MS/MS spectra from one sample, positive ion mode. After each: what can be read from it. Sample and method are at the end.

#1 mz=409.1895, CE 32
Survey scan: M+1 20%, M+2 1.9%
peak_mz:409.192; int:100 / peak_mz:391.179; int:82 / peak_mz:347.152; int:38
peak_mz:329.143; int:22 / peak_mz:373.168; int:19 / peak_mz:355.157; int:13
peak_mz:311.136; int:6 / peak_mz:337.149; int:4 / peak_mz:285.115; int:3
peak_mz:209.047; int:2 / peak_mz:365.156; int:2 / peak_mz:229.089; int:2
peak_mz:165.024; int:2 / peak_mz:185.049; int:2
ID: Likely metal adduct ion. tR 9.8 min.

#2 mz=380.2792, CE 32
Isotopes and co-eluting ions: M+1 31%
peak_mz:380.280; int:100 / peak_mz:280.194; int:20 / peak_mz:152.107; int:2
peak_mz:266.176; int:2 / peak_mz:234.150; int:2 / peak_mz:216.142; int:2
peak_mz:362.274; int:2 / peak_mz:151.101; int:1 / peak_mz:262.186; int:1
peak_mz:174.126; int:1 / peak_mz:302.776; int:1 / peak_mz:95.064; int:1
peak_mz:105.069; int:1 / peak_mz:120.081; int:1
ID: Ion formula probably C22H38NO4+. This scan alone may not settle the call. tR 9.8 min.

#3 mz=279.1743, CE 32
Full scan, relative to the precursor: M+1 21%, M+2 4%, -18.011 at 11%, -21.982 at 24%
peak_mz:279.175; int:100; assignment:C20H23O+ (precursor) / peak_mz:261.163; int:14; assignment:C20H21+ / peak_mz:223.110; int:7
peak_mz:195.117; int:7; assignment:C15H15+ / peak_mz:181.101; int:6; assignment:C14H13+ / peak_mz:149.023; int:6
peak_mz:251.186; int:5 / peak_mz:235.149; int:4 / peak_mz:205.103; int:3
peak_mz:237.118; int:3 / peak_mz:167.085; int:3 / peak_mz:183.118; int:3; assignment:C14H15+
peak_mz:207.116; int:3; assignment:C16H15+ / peak_mz:169.102; int:3; assignment:C13H13+
ID: Tentatively the lipid FA 20:8 (C20H24O2, [M+H-H2O]+). tR 9.8 min.

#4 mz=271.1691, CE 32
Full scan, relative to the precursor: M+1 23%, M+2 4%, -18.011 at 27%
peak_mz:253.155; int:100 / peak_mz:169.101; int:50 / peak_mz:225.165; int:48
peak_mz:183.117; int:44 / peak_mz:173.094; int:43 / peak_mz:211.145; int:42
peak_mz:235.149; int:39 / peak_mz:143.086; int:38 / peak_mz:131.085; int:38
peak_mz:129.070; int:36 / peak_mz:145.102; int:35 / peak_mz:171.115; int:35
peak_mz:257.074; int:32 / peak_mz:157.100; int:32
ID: Neutral losses: 2 H2O to 235.149. By mass alone: 169.101 C13H13+, 145.102 C11H13+, 143.086 C11H11+, 131.085 C10H11+, 129.070 C10H9+. tR 9.8 min.

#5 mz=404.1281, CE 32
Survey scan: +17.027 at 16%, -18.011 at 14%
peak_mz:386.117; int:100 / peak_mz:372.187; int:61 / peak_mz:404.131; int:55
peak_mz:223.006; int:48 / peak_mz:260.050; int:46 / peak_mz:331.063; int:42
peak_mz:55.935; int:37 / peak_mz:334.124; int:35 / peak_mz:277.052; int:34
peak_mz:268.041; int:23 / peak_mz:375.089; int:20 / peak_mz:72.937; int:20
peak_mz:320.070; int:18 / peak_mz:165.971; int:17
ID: Reads as iron adduct ion (FeC17H31NO4Cl+). tR 9.8 min.

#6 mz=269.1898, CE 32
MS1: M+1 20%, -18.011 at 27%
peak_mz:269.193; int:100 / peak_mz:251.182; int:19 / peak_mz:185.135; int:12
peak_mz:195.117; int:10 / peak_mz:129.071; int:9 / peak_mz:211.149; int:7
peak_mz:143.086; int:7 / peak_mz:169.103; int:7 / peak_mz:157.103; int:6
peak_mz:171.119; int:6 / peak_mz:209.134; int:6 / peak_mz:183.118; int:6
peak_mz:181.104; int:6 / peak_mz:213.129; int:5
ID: By mass alone: 143.086 C11H11+. tR 9.8 min.

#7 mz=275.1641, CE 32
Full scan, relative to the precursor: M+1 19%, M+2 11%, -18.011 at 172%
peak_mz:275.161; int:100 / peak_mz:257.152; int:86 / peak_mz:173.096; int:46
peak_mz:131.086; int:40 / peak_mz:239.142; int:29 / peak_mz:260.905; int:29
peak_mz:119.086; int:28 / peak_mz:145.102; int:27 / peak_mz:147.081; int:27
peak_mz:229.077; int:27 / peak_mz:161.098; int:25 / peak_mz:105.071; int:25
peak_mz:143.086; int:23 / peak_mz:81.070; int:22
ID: By mass alone: 143.086 C11H11+, 119.086 C9H11+, 105.071 C8H9+, 81.070 C6H9+. tR 9.8 min.

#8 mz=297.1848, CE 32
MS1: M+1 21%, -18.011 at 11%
peak_mz:297.185; int:100; assignment:C20H25O2+ (precursor) / peak_mz:279.173; int:19 / peak_mz:199.111; int:10; assignment:C14H15O+
peak_mz:169.101; int:8; assignment:C13H13+ / peak_mz:283.030; int:7 / peak_mz:195.116; int:6
peak_mz:181.102; int:6; assignment:C14H13+ / peak_mz:183.117; int:6; assignment:C14H15+ / peak_mz:281.052; int:6
peak_mz:155.086; int:6; assignment:C12H11+ / peak_mz:261.168; int:6 / peak_mz:213.127; int:5; assignment:C15H17O+
peak_mz:185.096; int:5; assignment:C13H13O+ / peak_mz:143.085; int:5; assignment:C11H11+
ID: Composition C20H25O2+; not identified further. tR 9.8 min.

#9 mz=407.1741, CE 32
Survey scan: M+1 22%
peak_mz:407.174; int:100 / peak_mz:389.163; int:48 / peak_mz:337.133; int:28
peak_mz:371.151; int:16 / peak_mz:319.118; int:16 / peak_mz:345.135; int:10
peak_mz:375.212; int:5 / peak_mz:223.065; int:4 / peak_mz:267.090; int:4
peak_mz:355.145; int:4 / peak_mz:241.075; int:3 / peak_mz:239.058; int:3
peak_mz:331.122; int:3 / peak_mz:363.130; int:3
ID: Formula candidates: C19H24FN4O5+ 0.17. tR 9.8 min.

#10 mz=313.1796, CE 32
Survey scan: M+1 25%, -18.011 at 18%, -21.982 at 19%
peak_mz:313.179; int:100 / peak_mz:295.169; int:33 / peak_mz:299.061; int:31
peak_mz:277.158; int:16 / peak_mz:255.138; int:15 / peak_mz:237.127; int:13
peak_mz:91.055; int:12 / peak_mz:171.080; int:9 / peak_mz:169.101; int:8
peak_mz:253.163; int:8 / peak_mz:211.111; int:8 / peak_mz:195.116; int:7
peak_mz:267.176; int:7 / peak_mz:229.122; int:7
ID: Neutral losses: H2O to 295.169, 2 H2O to 277.158. By mass alone: 91.055 C7H7+. Commonly read as 91.055 (benzyl or tropylium), though other structures fit. tR 9.8 min.

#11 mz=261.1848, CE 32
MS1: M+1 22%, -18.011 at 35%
peak_mz:261.185; int:100; assignment:C17H25O2+ (precursor) / peak_mz:243.176; int:19 / peak_mz:119.085; int:15; assignment:C9H11+
peak_mz:105.070; int:14; assignment:C8H9+ / peak_mz:133.101; int:14; assignment:C10H13+ / peak_mz:147.116; int:14; assignment:C11H15+
peak_mz:145.102; int:13; assignment:C11H13+ / peak_mz:225.163; int:12; assignment:C17H21+ / peak_mz:159.116; int:11; assignment:C12H15+
peak_mz:95.086; int:11; assignment:C7H11+ / peak_mz:185.132; int:10; assignment:C14H17+ / peak_mz:131.085; int:9; assignment:C10H11+
peak_mz:81.070; int:7; assignment:C6H9+ / peak_mz:149.096; int:7; assignment:C10H13O+
ID: Composition C17H25O2+; not identified further. tR 9.8 min.

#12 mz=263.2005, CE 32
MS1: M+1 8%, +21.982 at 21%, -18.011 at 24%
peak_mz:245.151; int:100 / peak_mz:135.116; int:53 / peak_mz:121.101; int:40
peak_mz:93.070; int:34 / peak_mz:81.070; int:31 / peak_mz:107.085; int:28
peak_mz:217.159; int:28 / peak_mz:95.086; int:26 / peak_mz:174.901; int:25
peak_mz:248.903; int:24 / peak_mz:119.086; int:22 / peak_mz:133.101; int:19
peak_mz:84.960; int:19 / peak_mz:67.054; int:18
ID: Neutral losses: C2H6O to 217.159. By mass alone: 135.116 C10H15+, 133.101 C10H13+, 121.101 C9H13+, 119.086 C9H11+, 107.085 C8H11+, 95.086 C7H11+, 93.070 C7H9+, 81.070 C6H9+, 67.054 C5H7+. tR 9.8 min.

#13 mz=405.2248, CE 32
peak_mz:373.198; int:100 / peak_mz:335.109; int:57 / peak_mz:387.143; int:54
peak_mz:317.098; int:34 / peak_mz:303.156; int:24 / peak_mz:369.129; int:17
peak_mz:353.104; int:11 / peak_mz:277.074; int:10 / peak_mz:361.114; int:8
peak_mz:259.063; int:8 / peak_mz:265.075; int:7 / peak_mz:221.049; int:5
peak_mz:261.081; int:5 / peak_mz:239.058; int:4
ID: Ion formula probably C21H34NaO6+. The spectrum may be mixed. tR 9.8 min.

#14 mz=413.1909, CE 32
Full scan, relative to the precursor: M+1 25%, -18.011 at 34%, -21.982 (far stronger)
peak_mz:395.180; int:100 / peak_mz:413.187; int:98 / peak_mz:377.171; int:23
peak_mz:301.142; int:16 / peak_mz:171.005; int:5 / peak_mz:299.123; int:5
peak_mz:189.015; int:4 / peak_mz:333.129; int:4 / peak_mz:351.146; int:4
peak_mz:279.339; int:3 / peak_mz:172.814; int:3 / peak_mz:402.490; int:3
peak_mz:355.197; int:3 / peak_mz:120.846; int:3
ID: Neutral losses: H2O to 395.180, 2 H2O to 377.171. tR 9.8 min.

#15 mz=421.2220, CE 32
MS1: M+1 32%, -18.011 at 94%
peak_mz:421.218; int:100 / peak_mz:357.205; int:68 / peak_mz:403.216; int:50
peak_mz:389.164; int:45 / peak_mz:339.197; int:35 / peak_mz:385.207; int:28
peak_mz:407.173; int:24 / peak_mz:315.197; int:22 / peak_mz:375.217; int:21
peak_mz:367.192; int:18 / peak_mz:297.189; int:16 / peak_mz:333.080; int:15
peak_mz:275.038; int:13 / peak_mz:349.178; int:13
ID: Neutral losses: CH2O2 to 375.217. tR 9.8 min.

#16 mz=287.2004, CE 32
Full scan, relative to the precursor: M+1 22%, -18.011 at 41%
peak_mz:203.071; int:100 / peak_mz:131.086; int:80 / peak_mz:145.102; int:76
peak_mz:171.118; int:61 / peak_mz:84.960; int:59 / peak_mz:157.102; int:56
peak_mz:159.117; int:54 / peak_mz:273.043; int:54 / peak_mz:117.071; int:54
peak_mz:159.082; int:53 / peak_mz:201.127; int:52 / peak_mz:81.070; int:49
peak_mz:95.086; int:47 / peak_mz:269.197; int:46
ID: By mass alone: 159.117 C12H15+, 95.086 C7H11+, 81.070 C6H9+. tR 9.8 min.

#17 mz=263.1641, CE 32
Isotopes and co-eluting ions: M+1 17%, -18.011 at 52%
peak_mz:245.152; int:100 / peak_mz:121.101; int:75; assignment:C9H13+ / peak_mz:135.117; int:69; assignment:C10H15+
peak_mz:93.070; int:35; assignment:C7H9+ / peak_mz:107.086; int:30; assignment:C8H11+ / peak_mz:81.070; int:26; assignment:C6H9+
peak_mz:95.085; int:25; assignment:C7H11+ / peak_mz:217.159; int:23; assignment:C15H21O+ / peak_mz:67.054; int:22; assignment:C5H7+
peak_mz:133.065; int:21; assignment:C9H9O+ / peak_mz:119.086; int:18; assignment:C9H11+ / peak_mz:79.054; int:18; assignment:C6H7+
peak_mz:147.081; int:18; assignment:C10H11O+ / peak_mz:133.101; int:16; assignment:C10H13+
ID: Composition C16H23O3+; not identified further. tR 9.9 min.

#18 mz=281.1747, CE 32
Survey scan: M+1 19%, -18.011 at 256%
peak_mz:263.175; int:100 / peak_mz:183.117; int:57; assignment:C14H15+ / peak_mz:169.101; int:45; assignment:C13H13+
peak_mz:245.152; int:38 / peak_mz:81.070; int:35; assignment:C6H9+ / peak_mz:181.101; int:34; assignment:C14H13+
peak_mz:201.127; int:33; assignment:C14H17O+ / peak_mz:67.055; int:28; assignment:C5H7+ / peak_mz:95.085; int:28; assignment:C7H11+
peak_mz:195.117; int:26; assignment:C15H15+ / peak_mz:197.132; int:24; assignment:C15H17+ / peak_mz:171.116; int:24; assignment:C13H15+
peak_mz:199.113; int:23; assignment:C14H15O+ / peak_mz:155.086; int:23
ID: Composition C16H25O4+; not identified further. tR 9.9 min.

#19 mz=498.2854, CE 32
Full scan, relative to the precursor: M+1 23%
peak_mz:498.285; int:100; assignment:C29H40NO6+ (precursor) / peak_mz:218.080; int:11 / peak_mz:382.201; int:10; assignment:C23H28NO4+
peak_mz:480.273; int:8; assignment:C29H38NO5+ / peak_mz:172.076; int:8; assignment:C11H10NO+ / peak_mz:452.282; int:7
peak_mz:81.070; int:4; assignment:C6H9+ / peak_mz:120.081; int:3; assignment:C8H10N+ / peak_mz:121.065; int:2; assignment:C8H9O+
peak_mz:107.049; int:2; assignment:C7H7O+ / peak_mz:93.070; int:2; assignment:C7H9+ / peak_mz:99.081; int:2; assignment:C6H11O+
peak_mz:256.133; int:2; assignment:C16H18NO2+ / peak_mz:105.070; int:2; assignment:C8H9+
ID: Composition C29H40NO6+; not identified further. tR 9.9 min.

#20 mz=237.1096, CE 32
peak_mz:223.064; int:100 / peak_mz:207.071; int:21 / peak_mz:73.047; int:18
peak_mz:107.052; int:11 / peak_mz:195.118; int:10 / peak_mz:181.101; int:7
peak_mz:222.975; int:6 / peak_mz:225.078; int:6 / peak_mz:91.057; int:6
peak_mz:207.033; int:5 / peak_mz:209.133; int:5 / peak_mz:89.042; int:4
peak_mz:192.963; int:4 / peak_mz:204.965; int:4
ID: Likely siloxane background ion. The spectrum may be mixed. tR 9.9 min.

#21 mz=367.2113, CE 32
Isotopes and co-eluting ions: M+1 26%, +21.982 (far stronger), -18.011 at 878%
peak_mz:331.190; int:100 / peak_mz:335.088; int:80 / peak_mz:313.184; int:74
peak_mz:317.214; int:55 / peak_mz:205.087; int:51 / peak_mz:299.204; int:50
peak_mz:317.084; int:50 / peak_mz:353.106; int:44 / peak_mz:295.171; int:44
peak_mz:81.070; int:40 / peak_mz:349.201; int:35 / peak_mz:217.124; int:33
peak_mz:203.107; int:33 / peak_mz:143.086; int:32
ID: Neutral losses: H2O to 349.201, 2 H2O to 331.190. By mass alone: 81.070 C6H9+. tR 9.9 min.

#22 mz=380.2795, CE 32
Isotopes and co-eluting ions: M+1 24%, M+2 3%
peak_mz:380.280; int:100; assignment:C22H38NO4+ (precursor) / peak_mz:266.175; int:3; assignment:C15H24NO3+ / peak_mz:362.270; int:3; assignment:C22H36NO3+
peak_mz:280.193; int:3 / peak_mz:152.107; int:1; assignment:C9H14NO+ / peak_mz:153.115; int:1
peak_mz:95.062; int:1 / peak_mz:138.092; int:1; assignment:C8H12NO+ / peak_mz:248.161; int:1
peak_mz:95.077; int:1 / peak_mz:71.085; int:1; assignment:C5H11+
ID: Ion formula probably C22H38NO4+. tR 9.9 min.
Possible structures for C22H37NO4 [M+H]+ (probability): CN=C(CC(C)C)C1=C(O)C(O)(C(=O)CCC(C)C)C(CCC(C)C)C1=O (19%) | other (81%)

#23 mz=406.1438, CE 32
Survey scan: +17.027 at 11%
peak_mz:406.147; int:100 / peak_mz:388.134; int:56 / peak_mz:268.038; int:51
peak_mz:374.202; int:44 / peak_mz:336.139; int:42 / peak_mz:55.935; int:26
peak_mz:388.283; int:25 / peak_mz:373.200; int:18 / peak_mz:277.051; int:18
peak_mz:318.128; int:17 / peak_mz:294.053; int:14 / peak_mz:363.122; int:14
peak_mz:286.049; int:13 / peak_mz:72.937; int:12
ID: Reads as iron adduct ion (FeC17H33NO4Cl+). tR 9.9 min.

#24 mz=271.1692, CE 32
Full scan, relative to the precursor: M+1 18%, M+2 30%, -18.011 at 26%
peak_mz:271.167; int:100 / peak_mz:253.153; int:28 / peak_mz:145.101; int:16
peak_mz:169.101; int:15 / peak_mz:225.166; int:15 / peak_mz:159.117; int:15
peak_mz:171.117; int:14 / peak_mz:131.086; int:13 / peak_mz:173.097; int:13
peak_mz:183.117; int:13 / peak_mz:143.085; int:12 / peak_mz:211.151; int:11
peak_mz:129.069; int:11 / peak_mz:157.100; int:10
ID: By mass alone: 171.117 C13H15+, 169.101 C13H13+, 159.117 C12H15+, 145.101 C11H13+, 143.085 C11H11+, 131.086 C10H11+, 129.069 C10H9+. tR 9.9 min.

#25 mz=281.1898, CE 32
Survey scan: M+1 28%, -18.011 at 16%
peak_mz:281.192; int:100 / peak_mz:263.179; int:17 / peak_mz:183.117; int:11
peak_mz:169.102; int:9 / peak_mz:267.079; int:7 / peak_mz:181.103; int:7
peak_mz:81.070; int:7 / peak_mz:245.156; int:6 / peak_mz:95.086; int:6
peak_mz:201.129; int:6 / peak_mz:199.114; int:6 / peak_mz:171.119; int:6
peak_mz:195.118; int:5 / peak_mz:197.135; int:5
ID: Composition C20H25O+; not identified further. This ion alone may not settle the call. tR 9.9 min.

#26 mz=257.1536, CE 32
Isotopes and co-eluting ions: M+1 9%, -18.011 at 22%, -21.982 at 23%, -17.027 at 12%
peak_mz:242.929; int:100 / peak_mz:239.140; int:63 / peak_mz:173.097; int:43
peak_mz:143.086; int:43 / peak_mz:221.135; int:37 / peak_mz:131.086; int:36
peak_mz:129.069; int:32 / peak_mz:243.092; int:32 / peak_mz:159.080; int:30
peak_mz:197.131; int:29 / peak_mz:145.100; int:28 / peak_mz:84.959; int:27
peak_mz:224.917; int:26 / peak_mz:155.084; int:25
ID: By mass alone: 143.086 C11H11+, 131.086 C10H11+. tR 9.9 min.

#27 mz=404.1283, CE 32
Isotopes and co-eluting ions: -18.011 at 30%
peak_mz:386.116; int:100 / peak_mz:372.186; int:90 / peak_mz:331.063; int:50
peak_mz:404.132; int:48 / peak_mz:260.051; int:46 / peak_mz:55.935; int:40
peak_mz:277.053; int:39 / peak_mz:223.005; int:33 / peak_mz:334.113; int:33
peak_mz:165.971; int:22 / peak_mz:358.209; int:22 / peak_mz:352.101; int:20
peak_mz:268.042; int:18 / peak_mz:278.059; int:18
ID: Reads as iron adduct ion (FeC17H31NO4Cl+). tR 9.9 min.

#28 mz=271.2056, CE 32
peak_mz:253.156; int:100 / peak_mz:169.101; int:59; assignment:C13H13+ / peak_mz:173.097; int:46; assignment:C12H13O+
peak_mz:235.150; int:45 / peak_mz:225.166; int:45 / peak_mz:145.101; int:44; assignment:C11H13+
peak_mz:131.086; int:41; assignment:C10H11+ / peak_mz:183.117; int:41; assignment:C14H15+ / peak_mz:159.117; int:39; assignment:C12H15+
peak_mz:171.118; int:37; assignment:C13H15+ / peak_mz:155.087; int:36; assignment:C12H11+ / peak_mz:211.150; int:36
peak_mz:129.071; int:35 / peak_mz:157.103; int:35
ID: Composition C19H27O+; not identified further. This scan alone may not settle the call. The spectrum may be mixed. tR 9.9 min.

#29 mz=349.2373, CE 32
peak_mz:331.190; int:100 / peak_mz:313.180; int:75 / peak_mz:295.169; int:42
peak_mz:261.185; int:36; assignment:C17H25O2+ / peak_mz:287.166; int:24 / peak_mz:131.086; int:23; assignment:C10H11+
peak_mz:159.117; int:20; assignment:C12H15+ / peak_mz:145.102; int:19; assignment:C11H13+ / peak_mz:119.085; int:19; assignment:C9H11+
peak_mz:255.134; int:19 / peak_mz:237.126; int:19 / peak_mz:259.171; int:19
peak_mz:169.101; int:18; assignment:C13H13+ / peak_mz:183.117; int:18; assignment:C14H15+
ID: Ion formula probably C21H33O4+. The spectrum may be mixed. tR 9.9 min.

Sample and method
MS platform: Thermo Q Exactive HF-X Orbitrap
Run type: pooled QC
Sample: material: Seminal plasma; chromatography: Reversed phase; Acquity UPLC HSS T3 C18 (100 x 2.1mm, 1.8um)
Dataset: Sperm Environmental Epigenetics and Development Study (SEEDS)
